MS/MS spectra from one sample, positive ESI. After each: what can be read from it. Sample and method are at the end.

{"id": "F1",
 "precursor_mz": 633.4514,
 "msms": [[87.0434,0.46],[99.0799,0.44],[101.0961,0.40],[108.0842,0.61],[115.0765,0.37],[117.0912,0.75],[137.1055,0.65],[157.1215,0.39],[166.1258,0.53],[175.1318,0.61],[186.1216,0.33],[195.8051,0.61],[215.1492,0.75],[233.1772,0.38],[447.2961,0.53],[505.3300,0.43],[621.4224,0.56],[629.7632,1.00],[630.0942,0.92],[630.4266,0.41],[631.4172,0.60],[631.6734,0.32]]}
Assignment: Low-mass fragments fit 117.0912 C6H13O2+, 101.0961 C6H13O+, 87.0434 C4H7O2+. No formula scored well. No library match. Eluted at 9.3 min.

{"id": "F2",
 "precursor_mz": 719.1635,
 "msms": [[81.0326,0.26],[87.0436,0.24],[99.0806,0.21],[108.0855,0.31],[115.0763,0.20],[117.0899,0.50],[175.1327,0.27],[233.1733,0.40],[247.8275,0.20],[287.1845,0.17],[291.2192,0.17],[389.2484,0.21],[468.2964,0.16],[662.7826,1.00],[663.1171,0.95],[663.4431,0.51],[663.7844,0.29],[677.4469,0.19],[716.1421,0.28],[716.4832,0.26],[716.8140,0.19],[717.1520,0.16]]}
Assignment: Best ion formula, uncertain: C36H31O16+. This scan alone may not settle the call. Much of the strong signal is not assigned to this ion. Eluted at 9.3 min.

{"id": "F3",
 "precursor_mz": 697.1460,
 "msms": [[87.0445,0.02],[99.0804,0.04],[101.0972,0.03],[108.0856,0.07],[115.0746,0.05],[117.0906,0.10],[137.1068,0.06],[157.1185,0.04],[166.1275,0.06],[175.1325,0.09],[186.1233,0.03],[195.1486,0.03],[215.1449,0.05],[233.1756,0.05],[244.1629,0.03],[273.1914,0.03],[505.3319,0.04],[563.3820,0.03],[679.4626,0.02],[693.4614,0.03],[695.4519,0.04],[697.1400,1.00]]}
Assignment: Low-mass fragments fit 137.1068 C8H13N2+, 117.0906 C6H13O2+, 99.0804 C6H11O+, 87.0445 C4H7O2+. No formula scored well. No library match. Eluted at 9.3 min.
